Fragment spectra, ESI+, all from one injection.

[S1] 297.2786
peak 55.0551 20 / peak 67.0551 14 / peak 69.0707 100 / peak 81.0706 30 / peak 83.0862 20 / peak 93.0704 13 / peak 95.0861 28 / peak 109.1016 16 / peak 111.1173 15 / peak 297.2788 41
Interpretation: Likely formula C19H36O2 ([M+H]+, ion C19H37O2+). Energy setting: 27.5.
Peak formulas, by exact mass: 297.2788 C19H37O2+ (precursor); 111.1173 C8H15+; 109.1016 C8H13+; 95.0861 C7H11+; 93.0704 C7H9+; 83.0862 C6H11+; 81.0706 C6H9+; 69.0707 C5H9+; 67.0551 C5H7+; 55.0551 C4H7+

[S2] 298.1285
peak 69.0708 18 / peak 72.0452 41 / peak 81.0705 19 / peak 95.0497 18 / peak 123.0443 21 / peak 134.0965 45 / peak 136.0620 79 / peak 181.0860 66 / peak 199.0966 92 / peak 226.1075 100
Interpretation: Ion formula probably C14H20NO6+. Energy setting: 27.5.
Peak formulas, by exact mass: 226.1075 C11H16NO4+ (loss of C3H4O2); 199.0966 C10H15O4+ (loss of C4H5NO2); 181.0860 C10H13O3+; 134.0965 C9H12N+; 123.0443 C7H7O2+; 95.0497 C6H7O+; 81.0705 C6H9+; 72.0452 C3H6NO+; 69.0708 C5H9+

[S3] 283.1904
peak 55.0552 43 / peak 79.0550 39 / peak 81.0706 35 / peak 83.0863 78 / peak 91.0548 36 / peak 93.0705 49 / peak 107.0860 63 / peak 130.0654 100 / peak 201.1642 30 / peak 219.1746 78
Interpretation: Composition C16H27O4+; not identified further. Energy setting: 27.5.
Peak formulas, by exact mass: 219.1746 C15H23O+ (loss of CH2O2 + H2O); 201.1642 C15H21+ (loss of CH6O4); 107.0860 C8H11+; 93.0705 C7H9+; 91.0548 C7H7+; 83.0863 C6H11+; 81.0706 C6H9+; 79.0550 C6H7+; 55.0552 C4H7+

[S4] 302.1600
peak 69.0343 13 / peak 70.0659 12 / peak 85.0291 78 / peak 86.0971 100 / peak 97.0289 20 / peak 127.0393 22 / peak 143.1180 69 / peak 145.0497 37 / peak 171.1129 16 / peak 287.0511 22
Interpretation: Ion formula probably C14H24NO6+. This spectrum alone may not be enough to confirm it. Energy setting: 27.5.
Peak formulas, by exact mass: 145.0497 C6H9O4+; 127.0393 C6H7O3+; 97.0289 C5H5O2+; 86.0971 C5H12N+; 85.0291 C4H5O2+; 70.0659 C4H8N+; 69.0343 C4H5O+

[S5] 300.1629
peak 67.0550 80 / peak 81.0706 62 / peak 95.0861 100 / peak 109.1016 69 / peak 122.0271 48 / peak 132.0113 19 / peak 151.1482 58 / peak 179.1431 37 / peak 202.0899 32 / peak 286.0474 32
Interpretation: Likely formula C15H25NO3S ([M+H]+, ion C15H26NO3S+). Energy setting: 27.5.
Peak formulas, by exact mass: 202.0899 C9H16NO2S+ (loss of C6H10O); 179.1431 C12H19O+; 151.1482 C11H19+; 132.0113 C4H6NO2S+; 122.0271 C3H8NO2S+; 109.1016 C8H13+; 95.0861 C7H11+; 81.0706 C6H9+; 67.0550 C5H7+

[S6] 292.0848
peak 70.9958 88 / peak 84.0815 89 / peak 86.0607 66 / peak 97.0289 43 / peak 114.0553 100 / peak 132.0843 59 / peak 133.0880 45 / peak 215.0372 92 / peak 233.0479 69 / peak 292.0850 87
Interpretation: Ranked ion formulas (unconfirmed): C11H18NO6S+ (64% of fragment height); C14H15ClN3O2+ (51% of fragment height). The first would be C11H17NO6S as [M+H]+. If C11H18NO6S+: fragments: 233.0479 C9H13O5S+, 215.0372 C9H11O4S+, 132.0843 C6H14NS+, 114.0553 C5H8NO2+, 97.0289 C5H5O2+, 86.0607 C4H8NO+, 84.0815 C5H10N+, 70.9958 C3H3S+. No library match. Energy setting: 27.5.

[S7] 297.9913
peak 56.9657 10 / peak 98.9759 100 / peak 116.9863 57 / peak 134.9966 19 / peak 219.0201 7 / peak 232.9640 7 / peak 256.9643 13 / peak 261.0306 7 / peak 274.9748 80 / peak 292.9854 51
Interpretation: Likely inorganic or metal-containing ion. Energy setting: 27.5.

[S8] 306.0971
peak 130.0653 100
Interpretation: Ion formula probably C15H16NO6+. Energy setting: 27.5.
Peak formulas, by exact mass: 130.0653 C9H8N+
Chance of each structure for C15H15NO6 [M+H]+: O=C1OC2C(O)COC2(O)C1(O)Cc1c[nH]c2ccccc12 26%; other 74%

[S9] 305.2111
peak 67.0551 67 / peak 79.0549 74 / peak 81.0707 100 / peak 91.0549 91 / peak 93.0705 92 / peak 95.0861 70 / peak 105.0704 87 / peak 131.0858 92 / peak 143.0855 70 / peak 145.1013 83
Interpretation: Fragments with one fitting formula: 145.1013 C11H13+, 143.0855 C11H11+, 131.0858 C10H11+, 105.0704 C8H9+, 95.0861 C7H11+, 93.0705 C7H9+, 91.0549 C7H7+. Possible markers: 91.0549 (benzyl or tropylium). No formula scored well. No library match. Energy setting: 27.5.

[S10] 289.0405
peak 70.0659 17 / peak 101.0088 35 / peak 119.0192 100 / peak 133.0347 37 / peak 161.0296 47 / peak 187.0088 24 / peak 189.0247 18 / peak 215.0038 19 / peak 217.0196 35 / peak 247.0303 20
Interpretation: Precursor loses C2H2O to 247.0303. No formula scored well. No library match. Energy setting: 27.5.

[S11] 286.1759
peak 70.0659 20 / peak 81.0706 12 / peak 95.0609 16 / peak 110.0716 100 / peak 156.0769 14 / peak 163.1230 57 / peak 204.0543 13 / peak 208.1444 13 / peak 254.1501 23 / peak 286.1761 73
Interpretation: Likely formula C13H23N3O4 ([M+H]+, ion C13H24N3O4+). Class: Carboxylic acids and derivatives. Energy setting: 27.5.
Peak formulas, by exact mass: 286.1761 C13H24N3O4+ (precursor); 254.1501 C12H20N3O3+ (loss of CH4O); 208.1444 C11H18N3O+ (loss of C2H6O3); 163.1230 C10H15N2+; 156.0769 C6H10N3O2+; 110.0716 C5H8N3+; 95.0609 C5H7N2+; 81.0706 C6H9+; 70.0659 C4H8N+

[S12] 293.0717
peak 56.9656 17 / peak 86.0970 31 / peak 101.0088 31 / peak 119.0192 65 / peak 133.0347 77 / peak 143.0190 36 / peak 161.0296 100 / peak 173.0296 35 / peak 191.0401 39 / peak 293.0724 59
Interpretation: Precursor loses C5H8O4 to 161.0296. Fragments with one fitting formula: 86.0970 C5H12N+. Possible markers: 86.0970 (leucine or isoleucine immonium). No formula scored well. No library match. Energy setting: 27.5.

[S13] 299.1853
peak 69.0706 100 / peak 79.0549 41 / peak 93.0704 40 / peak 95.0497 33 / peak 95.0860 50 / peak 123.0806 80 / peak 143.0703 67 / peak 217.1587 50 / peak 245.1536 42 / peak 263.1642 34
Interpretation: Tentatively the lipid FA 16:3;O3 (C16H26O5, [M+H]+). Energy setting: 27.5.
Peak formulas, by exact mass: 263.1642 C16H23O3+ (loss of 2 H2O); 245.1536 C16H21O2+ (loss of 3 H2O); 217.1587 C15H21O+ (loss of CH6O4); 143.0703 C7H11O3+; 123.0806 C8H11O+; 95.0860 C7H11+; 95.0497 C6H7O+; 93.0704 C7H9+; 79.0549 C6H7+; 69.0706 C5H9+

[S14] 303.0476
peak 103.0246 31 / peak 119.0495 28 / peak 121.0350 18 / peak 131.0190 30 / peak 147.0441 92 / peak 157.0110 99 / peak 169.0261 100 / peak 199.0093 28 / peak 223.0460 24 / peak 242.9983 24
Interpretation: No formula scored well. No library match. Energy setting: 27.5.

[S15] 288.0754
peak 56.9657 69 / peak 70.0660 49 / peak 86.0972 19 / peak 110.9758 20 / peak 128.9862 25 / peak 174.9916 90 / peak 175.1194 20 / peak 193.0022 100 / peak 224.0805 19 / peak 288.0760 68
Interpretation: No formula scored well. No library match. Energy setting: 27.5.

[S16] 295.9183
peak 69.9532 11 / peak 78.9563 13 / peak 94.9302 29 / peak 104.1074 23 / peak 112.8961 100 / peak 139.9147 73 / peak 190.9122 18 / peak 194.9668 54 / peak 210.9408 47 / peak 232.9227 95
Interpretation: Likely inorganic or metal-containing ion. Energy setting: 27.5.

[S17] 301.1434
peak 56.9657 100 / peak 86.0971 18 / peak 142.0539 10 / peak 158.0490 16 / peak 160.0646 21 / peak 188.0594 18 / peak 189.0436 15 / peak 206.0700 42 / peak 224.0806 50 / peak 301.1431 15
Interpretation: Likely calcium adduct ion: CaC12H25N2O4+. Energy setting: 27.5.

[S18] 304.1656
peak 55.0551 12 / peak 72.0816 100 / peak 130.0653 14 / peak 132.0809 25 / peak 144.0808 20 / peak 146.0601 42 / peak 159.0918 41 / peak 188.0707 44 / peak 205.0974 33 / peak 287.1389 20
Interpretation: Likely Val-trp, CC(C)C(N)C(=O)NC(Cc1c[nH]c2ccccc12)C(=O)O or a close isomer (C16H21N3O3, [M+H]+). Class: Carboxylic acids and derivatives. Energy setting: 27.5.
Peak formulas, by exact mass: 287.1389 C16H19N2O3+ (loss of NH3); 205.0974 C11H13N2O2+ (loss of C5H9NO); 188.0707 C11H10NO2+; 159.0918 C10H11N2+; 146.0601 C9H8NO+; 144.0808 C10H10N+; 132.0809 C9H10N+; 130.0653 C9H8N+; 72.0816 C4H10N+; 55.0551 C4H7+
Chance of each structure for C16H21N3O3 [M+H]+: Val-trp, CC(C)C(N)C(=O)NC(Cc1c[nH]c2ccccc12)C(=O)O 74%; tryptophylvaline, CC(C)C(NC(=O)C(N)Cc1c[nH]c2ccccc12)C(=O)O 4%; 2-(2-aminopentanoylamino)-3-(1H-indol-3-yl)propanoic acid, CCCC(N)C(=O)NC(Cc1c[nH]c2ccccc12)C(=O)O 3%; other 19%

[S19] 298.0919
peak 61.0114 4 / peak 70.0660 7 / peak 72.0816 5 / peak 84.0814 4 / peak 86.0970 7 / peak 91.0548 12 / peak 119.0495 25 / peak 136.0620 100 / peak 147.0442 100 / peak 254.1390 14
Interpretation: Fragments with one fitting formula: 136.0620 C5H6N5+, 91.0548 C7H7+, 86.0970 C5H12N+. Possible markers: 136.0620 (protonated adenine). No formula scored well. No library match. Energy setting: 27.5.

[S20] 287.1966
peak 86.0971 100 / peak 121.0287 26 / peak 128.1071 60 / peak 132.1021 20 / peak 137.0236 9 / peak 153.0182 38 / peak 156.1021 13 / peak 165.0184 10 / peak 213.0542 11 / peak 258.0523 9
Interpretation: Fragments with one fitting formula: 156.1021 C8H14NO2+, 132.1021 C6H14NO2+, 128.1071 C7H14NO+, 86.0971 C5H12N+. Possible markers: 86.0971 (leucine or isoleucine immonium). No formula scored well. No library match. Energy setting: 27.5.

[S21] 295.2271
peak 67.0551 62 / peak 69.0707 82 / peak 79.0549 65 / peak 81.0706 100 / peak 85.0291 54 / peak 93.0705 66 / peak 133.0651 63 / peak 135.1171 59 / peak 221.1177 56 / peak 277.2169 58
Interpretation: Precursor loses H2O to 277.2169. Fragments with one fitting formula: 135.1171 C10H15+, 93.0705 C7H9+. No formula scored well. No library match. Energy setting: 27.5.

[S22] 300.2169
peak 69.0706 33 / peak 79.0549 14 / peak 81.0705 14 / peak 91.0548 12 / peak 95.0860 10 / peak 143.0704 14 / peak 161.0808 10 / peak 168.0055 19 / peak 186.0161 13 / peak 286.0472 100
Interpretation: Ion formula probably C16H30NO4+. Much of the strong signal is not assigned to this ion. Energy setting: 27.5.

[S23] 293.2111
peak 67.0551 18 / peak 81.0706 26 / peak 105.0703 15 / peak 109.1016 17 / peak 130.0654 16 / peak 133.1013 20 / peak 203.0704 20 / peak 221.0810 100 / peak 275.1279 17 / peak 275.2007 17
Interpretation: Composition C18H29O3+; not identified further. Energy setting: 27.5.
Peak formulas, by exact mass: 275.2007 C18H27O2+ (loss of H2O); 133.1013 C10H13+; 109.1016 C8H13+; 105.0703 C8H9+; 81.0706 C6H9+; 67.0551 C5H7+

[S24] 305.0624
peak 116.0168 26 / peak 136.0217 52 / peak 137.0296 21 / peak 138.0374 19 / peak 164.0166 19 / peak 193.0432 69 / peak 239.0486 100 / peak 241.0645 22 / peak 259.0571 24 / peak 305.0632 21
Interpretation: Ion formula probably C11H17N2O4S2+. Energy setting: 27.5.
Peak formulas, by exact mass: 305.0632 C11H17N2O4S2+ (precursor); 259.0571 C10H15N2O2S2+ (loss of CH2O2); 241.0645 C10H13N2O3S+ (loss of CH4OS); 239.0486 C10H11N2O3S+ (loss of CH6OS); 193.0432 C9H9N2OS+; 164.0166 C8H6NOS+; 138.0374 C7H8NS+; 137.0296 C7H7NS+•; 136.0217 C7H6NS+; 116.0168 C4H6NOS+

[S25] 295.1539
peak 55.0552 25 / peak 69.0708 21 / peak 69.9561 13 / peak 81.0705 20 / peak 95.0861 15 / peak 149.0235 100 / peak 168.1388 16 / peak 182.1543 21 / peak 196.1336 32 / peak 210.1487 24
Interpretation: Ion formula probably C16H23O5+. Energy setting: 27.5.
Peak formulas, by exact mass: 149.0235 C8H5O3+; 95.0861 C7H11+; 81.0705 C6H9+; 69.0708 C5H9+; 55.0552 C4H7+

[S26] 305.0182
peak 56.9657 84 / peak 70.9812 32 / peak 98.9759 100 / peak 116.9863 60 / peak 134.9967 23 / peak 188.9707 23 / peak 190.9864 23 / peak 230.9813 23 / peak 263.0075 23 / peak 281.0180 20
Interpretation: Likely calcium adduct ion: CaC9H13O9+. Energy setting: 27.5.

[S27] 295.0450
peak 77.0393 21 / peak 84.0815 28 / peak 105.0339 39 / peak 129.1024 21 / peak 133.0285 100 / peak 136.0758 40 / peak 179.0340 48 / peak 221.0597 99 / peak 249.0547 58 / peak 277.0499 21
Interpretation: Fragments with one fitting formula: 84.0815 C5H10N+. Possible markers: 84.0815 (lysine or pipecolate immonium). No formula scored well. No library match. Energy setting: 27.5.

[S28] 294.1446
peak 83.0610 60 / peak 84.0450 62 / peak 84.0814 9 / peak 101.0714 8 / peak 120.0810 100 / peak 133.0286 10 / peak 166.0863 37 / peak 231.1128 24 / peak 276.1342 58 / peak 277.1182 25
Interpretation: Tentatively Gln-Phe, NC(=O)CCC(N)C(=O)NC(Cc1ccccc1)C(=O)O or a related isomer (C14H19N3O4, [M+H]+). Class: Carboxylic acids and derivatives. Energy setting: 27.5.
Peak formulas, by exact mass: 277.1182 C14H17N2O4+ (loss of NH3); 276.1342 C14H18N3O3+ (loss of H2O); 231.1128 C13H15N2O2+ (loss of CH5NO2); 166.0863 C9H12NO2+; 133.0286 C8H5O2+; 120.0810 C8H10N+; 101.0714 C4H9N2O+; 84.0814 C5H10N+; 84.0450 C4H6NO+; 83.0610 C4H7N2+
Chance of each structure for C14H19N3O4 [M+H]+: Gln-Phe, NC(=O)CCC(N)C(=O)NC(Cc1ccccc1)C(=O)O 69%; other 31%

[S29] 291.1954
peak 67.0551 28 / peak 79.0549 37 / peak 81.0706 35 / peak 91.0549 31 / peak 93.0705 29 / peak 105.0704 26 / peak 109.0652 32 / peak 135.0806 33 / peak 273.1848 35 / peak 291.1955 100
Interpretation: Precursor loses H2O to 273.1848. Fragments with one fitting formula: 135.0806 C9H11O+, 109.0652 C7H9O+, 105.0704 C8H9+, 93.0705 C7H9+, 91.0549 C7H7+. Possible markers: 91.0549 (benzyl or tropylium). No formula scored well. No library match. Energy setting: 27.5.

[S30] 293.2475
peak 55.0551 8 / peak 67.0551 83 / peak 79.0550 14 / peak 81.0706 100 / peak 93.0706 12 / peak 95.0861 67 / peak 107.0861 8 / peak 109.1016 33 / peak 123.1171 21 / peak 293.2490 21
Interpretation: Tentatively the lipid FA 18:3 methyl ester (C19H32O2, [M+H]+). Energy setting: 27.5.
Peak formulas, by exact mass: 293.2490 C19H33O2+ (precursor); 123.1171 C9H15+; 109.1016 C8H13+; 107.0861 C8H11+; 95.0861 C7H11+; 93.0706 C7H9+; 81.0706 C6H9+; 79.0550 C6H7+; 67.0551 C5H7+; 55.0551 C4H7+

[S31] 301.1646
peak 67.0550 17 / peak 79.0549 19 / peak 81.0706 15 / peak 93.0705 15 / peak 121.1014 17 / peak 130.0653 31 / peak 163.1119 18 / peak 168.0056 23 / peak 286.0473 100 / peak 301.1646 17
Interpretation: Ion formula probably C15H25O6+. Energy setting: 27.5.
Peak formulas, by exact mass: 301.1646 C15H25O6+ (precursor); 163.1119 C11H15O+; 121.1014 C9H13+; 93.0705 C7H9+; 81.0706 C6H9+; 79.0549 C6H7+; 67.0550 C5H7+

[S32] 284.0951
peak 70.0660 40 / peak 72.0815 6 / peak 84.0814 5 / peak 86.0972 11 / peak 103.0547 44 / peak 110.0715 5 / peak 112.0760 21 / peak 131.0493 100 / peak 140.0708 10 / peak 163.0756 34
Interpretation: [M+H]+ of C13H17NO4S, probably COc1cc(C=CCNC(CS)C(=O)O)ccc1O. Class: Carboxylic acids and derivatives. Energy setting: 27.5.
Peak formulas, by exact mass: 163.0756 C10H11O2+; 140.0708 C7H10NO2+; 131.0493 C9H7O+; 112.0760 C6H10NO+; 103.0547 C8H7+; 86.0972 C5H12N+; 84.0814 C5H10N+; 72.0815 C4H10N+; 70.0660 C4H8N+
Chance of each structure for C13H17NO4S [M+H]+: COc1cc(C=CCNC(CS)C(=O)O)ccc1O 76%; COc1cc(C=CCSCC(N)C(=O)O)ccc1O 3%; other 21%

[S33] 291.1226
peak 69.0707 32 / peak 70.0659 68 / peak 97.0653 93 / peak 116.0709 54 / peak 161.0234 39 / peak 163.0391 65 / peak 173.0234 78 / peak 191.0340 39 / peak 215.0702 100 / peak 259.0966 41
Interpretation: Precursor loses CH4O to 259.0966. Fragments with one fitting formula: 116.0709 C5H10NO2+, 97.0653 C6H9O+. No formula scored well. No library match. Energy setting: 27.5.

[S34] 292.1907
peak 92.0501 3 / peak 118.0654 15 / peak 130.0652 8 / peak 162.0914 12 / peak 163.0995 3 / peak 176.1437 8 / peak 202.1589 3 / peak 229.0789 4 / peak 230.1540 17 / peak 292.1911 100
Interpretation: Likely formula C17H25NO3 ([M+H]+, ion C17H26NO3+). Energy setting: 27.5.
Peak formulas, by exact mass: 292.1911 C17H26NO3+ (precursor); 230.1540 C15H20NO+ (loss of C2H6O2); 202.1589 C14H20N+ (loss of C3H6O3); 176.1437 C12H18N+; 163.0995 C10H13NO+•; 162.0914 C10H12NO+; 130.0652 C9H8N+; 118.0654 C8H8N+; 92.0501 C6H6N+

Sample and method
Species named by the depositors: Raphanus sativus
Instrument: Q Exactive
Dataset: Reference metabolome of Raphanus sativus, several tissues, redundant spectra removed
